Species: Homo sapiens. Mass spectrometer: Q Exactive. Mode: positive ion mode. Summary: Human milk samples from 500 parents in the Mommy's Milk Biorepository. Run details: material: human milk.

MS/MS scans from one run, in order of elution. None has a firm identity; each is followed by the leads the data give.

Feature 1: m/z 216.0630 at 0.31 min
85.0285 10000 = C4H5O2+, 81.0337 8794 = C5H5O+, 62.0605 5376, 80.0497 4224 = C5H6N+, 216.0651 2668 = precursor, 175.0866 2207, 155.0704 1937, 173.0810 1691, 188.0706 1677 = C11H10NO2+ (loss of CO), 111.0441 1423 = C6H7O2+, 72.0811 1421, 199.0864 1324, 189.1024 1295, 173.0211 1170, 159.0650 1089, 82.0371 1088, 91.8925 917, 60.0812 836
ID: Likely formula C12H9NO3 ([M+H]+, ion C12H10NO3+). (p = 0.82)

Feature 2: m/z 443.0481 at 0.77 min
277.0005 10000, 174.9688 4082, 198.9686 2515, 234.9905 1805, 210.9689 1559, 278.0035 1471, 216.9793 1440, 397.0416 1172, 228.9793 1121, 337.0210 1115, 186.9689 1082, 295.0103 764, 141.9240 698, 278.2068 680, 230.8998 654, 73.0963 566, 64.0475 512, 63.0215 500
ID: Neutral losses: CH2O2 to 397.0416.

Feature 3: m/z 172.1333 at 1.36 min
84.9598 10000, 109.1012 9717 = C8H13+ (loss of CH5NO2), 126.0550 9512, 100.1121 8599, 67.0546 6733 = C5H7+, 127.0390 5654, 138.0549 5356, 148.9770 3044, 130.9663 2769, 111.0442 2581, 95.0493 2047 = C6H7O+ (loss of C3H11NO), 95.0855 2035 = C7H11+ (loss of C2H7NO2), 144.0655 1978, 98.0600 1920, 155.1065 1885 = C9H15O2+ (loss of NH3), 58.0656 1798, 126.0913 1771, 81.0337 1649 = C5H5O+ (loss of C4H13NO)
ID: Composition C9H18NO2+; not identified further. May be an in-source fragment. (p = 1.00)

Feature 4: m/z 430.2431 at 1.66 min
216.1232 10000 = C10H18NO4+, 430.2434 3401 = precursor, 123.1169 2029 = C9H15+, 159.0653 1953 = C7H11O4+, 115.0391 1149 = C5H7O3+, 217.1266 970, 226.9514 780, 241.0336 704, 308.1803 692, 410.6935 688, 208.1956 671, 300.2522 656, 206.7689 652, 124.1202 634, 365.8559 632, 350.2197 612, 406.2118 585, 357.8455 584
ID: [M+H]+ of C21H35NO8; best candidate, uncertain: COC(=O)CCC(=O)OCCN1C(C)(C)CC(OC(=O)CCC(=O)OC)CC1(C)C. A better scan would help confirm this. (p = 0.61).
Candidates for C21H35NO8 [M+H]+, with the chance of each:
0.61 COC(=O)CCC(=O)OCCN1C(C)(C)CC(OC(=O)CCC(=O)OC)CC1(C)C
0.39 something else

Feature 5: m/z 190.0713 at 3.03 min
73.0287 10000 = C3H5O2+, 128.0194 9365, 59.0496 9312 = C3H7O+, 133.0647 8643, 81.0336 7637 = C5H5O+, 122.0601 7578, 96.0445 7100 = C5H6NO+ (loss of C2H6O4), 108.0444 6631 = C6H6NO+ (loss of CH6O4), 73.0651 6216 = C4H9O+, 164.0707 6099, 172.0970 5415, 105.9630 5117, 111.0441 4868 = C6H7O2+ (loss of CH5NO3), 173.0710 4541, 175.0867 4229, 148.0751 3826, 107.9597 3721, 101.0597 3699 = C5H9O2+ (loss of C2H3NO3)
ID: Likely formula C7H11NO5 ([M+H]+, ion C7H12NO5+). (p = 0.79)

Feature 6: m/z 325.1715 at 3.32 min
325.1715 10000 = precursor, 109.0449 9575 = C7H6F+ fluorobenzyl, 262.1029 4495 = C18H13FN+ (loss of C2H9NO), 85.0286 1344, 116.0496 1344 = C8H6N+, 109.0483 1204, 97.0284 981, 61.0288 925, 110.0485 847, 166.0663 841 = C9H9FNO+, 58.0656 822 = C3H8N+ dimethyliminium, 127.0393 800, 145.0498 750, 56.9053 617, 67.0455 571
ID: Best structure, with high confidence: Citalopram, CN(C)CCCC1(c2ccc(F)cc2)OCc2cc(C#N)ccc21 (C20H21FN2O, [M+H]+). A better scan would help confirm this. (p = 0.91).
Candidates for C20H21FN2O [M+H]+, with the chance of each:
0.91 Citalopram, CN(C)CCCC1(c2ccc(F)cc2)OCc2cc(C#N)ccc21
0.09 something else

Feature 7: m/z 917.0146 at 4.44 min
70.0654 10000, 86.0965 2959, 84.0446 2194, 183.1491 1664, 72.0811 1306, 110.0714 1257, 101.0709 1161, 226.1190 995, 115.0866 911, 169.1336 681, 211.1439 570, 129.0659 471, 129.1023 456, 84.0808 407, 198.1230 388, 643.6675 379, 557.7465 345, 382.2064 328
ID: By mass alone: 169.1336 C9H17N2O+, 115.0866 C5H11N2O+, 110.0714 C5H8N3+, 101.0709 C4H9N2O+, 86.0965 C5H12N+, 84.0446 C4H6NO+, 72.0811 C4H10N+, 70.0654 C4H8N+. Often a marker: 86.0965 (leucine or isoleucine immonium), 84.0446 (glutamate or glutamine fragment), 70.0654 (proline immonium); isomers are possible.

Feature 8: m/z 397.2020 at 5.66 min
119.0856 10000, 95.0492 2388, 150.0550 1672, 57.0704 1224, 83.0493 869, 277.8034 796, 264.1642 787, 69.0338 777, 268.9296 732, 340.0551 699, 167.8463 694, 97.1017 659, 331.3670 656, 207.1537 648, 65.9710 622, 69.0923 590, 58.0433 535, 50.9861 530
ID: By mass alone: 119.0856 C9H11+, 97.1017 C7H13+, 95.0492 C6H7O+, 83.0493 C5H7O+, 69.0338 C4H5O+, 57.0704 C4H9+.

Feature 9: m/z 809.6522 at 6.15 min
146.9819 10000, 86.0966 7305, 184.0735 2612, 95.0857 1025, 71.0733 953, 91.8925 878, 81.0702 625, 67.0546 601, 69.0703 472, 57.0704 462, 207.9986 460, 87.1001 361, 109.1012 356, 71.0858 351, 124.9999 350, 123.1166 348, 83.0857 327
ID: By mass alone: 95.0857 C7H11+, 86.0966 C5H12N+, 81.0702 C6H9+, 67.0546 C5H7+.

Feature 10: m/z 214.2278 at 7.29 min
100.1122 10000 = C6H14N+, 72.0811 4133 = C4H10N+, 169.1696 3101 = C10H21N2+ (loss of C2H7N), 214.2275 2054 = precursor, 126.1279 1366 = C8H16N+ (loss of C4H12N2), 70.0655 1357 = C4H8N+, 98.0965 1173 = C6H12N+, 80.0497 1089 = C5H6N+, 73.0287 896, 143.1544 855 = C8H19N2+ (loss of C4H9N), 95.0854 705 = C7H11+, 77.0003 674, 196.1341 674, 141.1385 658 = C8H17N2+ (loss of C4H11N), 60.0355 599, 66.0776 599, 88.0254 560
ID: Likely formula C12H27N3 ([M+H]+, ion C12H28N3+). (p = 0.88)

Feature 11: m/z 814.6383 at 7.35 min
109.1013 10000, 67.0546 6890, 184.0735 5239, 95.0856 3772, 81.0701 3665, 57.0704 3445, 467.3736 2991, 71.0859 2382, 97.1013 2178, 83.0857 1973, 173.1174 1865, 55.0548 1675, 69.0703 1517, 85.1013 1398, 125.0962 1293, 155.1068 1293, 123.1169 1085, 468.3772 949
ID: By mass alone: 173.1174 C9H17O3+, 155.1068 C9H15O2+, 125.0962 C8H13O+, 123.1169 C9H15+, 109.1013 C8H13+, 97.1013 C7H13+, 95.0856 C7H11+, 85.1013 C6H13+, 83.0857 C6H11+, 81.0701 C6H9+, 71.0859 C5H11+, 69.0703 C5H9+, 67.0546 C5H7+.

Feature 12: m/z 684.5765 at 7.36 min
109.1013 10000 = C8H13+, 467.3740 8276 = C28H51O5+, 411.3108 6333 = C24H43O5+, 95.0856 5850 = C7H11+, 67.0546 5278 = C5H7+, 495.4409 5254 = C31H59O4+, 57.0704 4993 = C4H9+, 71.0859 3652 = C5H11+, 83.0857 2922 = C6H11+, 439.3429 2729 = C26H47O5+, 155.1068 2302 = C9H15O2+, 81.0701 2299 = C6H9+, 173.1174 2181 = C9H17O3+, 85.1014 2177 = C6H13+, 412.3138 2136, 496.4443 1766, 468.3770 1670, 440.3451 1479
ID: Ion formula probably C40H78NO7+.

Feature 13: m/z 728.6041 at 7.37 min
227.1281 10000 = C12H19O4+, 125.0963 5820 = C8H13O+, 97.1013 5361 = C7H13+, 95.0856 4802 = C7H11+, 71.0859 3906 = C5H11+, 57.0704 3293 = C4H9+, 81.0701 3154 = C6H9+, 83.0858 2800 = C6H11+, 189.1122 2661 = C9H17O4+, 67.0546 2173 = C5H7+, 109.1013 2158 = C8H13+, 85.1014 2144 = C6H13+, 171.1015 1945 = C9H15O3+, 55.0548 1578 = C4H7+, 69.0703 1458 = C5H9+, 107.0856 1385 = C8H11+, 228.1311 1331, 523.4716 1221 = C33H63O4+
ID: Ion formula probably C42H82NO8+. A better scan would help confirm this. (p = 0.67)

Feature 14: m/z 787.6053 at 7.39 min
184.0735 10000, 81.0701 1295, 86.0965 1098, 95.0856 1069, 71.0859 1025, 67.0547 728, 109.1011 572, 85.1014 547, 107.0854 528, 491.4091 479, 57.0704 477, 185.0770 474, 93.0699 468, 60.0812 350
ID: Composition C44H85NO8P+; not identified further. The selected precursor is its M+1 isotope peak. (p = 0.91)

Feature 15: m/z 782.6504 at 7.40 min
109.1013 10000 = C8H13+, 67.0546 6685 = C5H7+, 95.0856 4680 = C7H11+, 81.0701 3752 = C6H9+, 57.0704 3643 = C4H9+, 467.3733 3264 = C28H51O5+, 71.0859 2448 = C5H11+, 83.0857 2445 = C6H11+, 69.0703 2074 = C5H9+, 97.1013 1495 = C7H13+, 85.1013 1381 = C6H13+, 173.1174 1172 = C9H17O3+, 123.1169 1119 = C9H15+, 55.0548 1055 = C4H7+, 155.1067 1029 = C9H15O2+, 468.3769 940, 119.0857 901 = C9H11+, 93.0699 815 = C7H9+
ID: Ion formula probably C46H88NO8+.

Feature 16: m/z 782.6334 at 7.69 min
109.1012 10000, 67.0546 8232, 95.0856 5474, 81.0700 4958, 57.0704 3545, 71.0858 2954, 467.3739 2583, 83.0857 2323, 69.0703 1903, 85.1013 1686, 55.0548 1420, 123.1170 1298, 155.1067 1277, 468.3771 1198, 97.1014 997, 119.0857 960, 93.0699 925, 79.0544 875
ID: By mass alone: 155.1067 C9H15O2+, 123.1170 C9H15+, 119.0857 C9H11+, 109.1012 C8H13+, 97.1014 C7H13+, 95.0856 C7H11+, 93.0699 C7H9+, 85.1013 C6H13+, 83.0857 C6H11+, 81.0700 C6H9+, 79.0544 C6H7+, 71.0858 C5H11+, 69.0703 C5H9+, 67.0546 C5H7+.

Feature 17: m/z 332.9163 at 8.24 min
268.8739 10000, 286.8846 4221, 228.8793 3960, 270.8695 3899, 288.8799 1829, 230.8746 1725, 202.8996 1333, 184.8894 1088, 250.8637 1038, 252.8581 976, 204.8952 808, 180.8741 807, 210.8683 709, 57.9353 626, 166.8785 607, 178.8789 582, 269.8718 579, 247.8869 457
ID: Reads as inorganic or metal-containing ion. (p = 0.80)

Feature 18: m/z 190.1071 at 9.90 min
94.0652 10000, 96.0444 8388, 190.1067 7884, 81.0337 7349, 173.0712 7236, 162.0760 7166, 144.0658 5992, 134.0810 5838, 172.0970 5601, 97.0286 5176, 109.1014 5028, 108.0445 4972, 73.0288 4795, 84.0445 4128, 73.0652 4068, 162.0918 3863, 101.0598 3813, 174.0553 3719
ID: Neutral losses: H2O to 172.0970, C2H4 to 162.0760, C2H6O to 144.0658. Candidate ion formulas, none certain: C8H16NO4+ (86% of fragment height). If right, neutral C8H15NO4, [M+H]+. Under C8H16NO4+: peaks explained: 172.0970 C8H14NO3+, 162.0760 C6H12NO4+, 144.0658 C6H10NO3+, 134.0810 C5H12NO3+, 108.0445 C6H6NO+, 101.0598 C5H9O2+, 97.0286 C5H5O2+, 96.0444 C5H6NO+, 94.0652 C6H8N+, 84.0445 C4H6NO+, 81.0337 C5H5O+, 73.0652 C4H9O+, 73.0288 C3H5O2+.
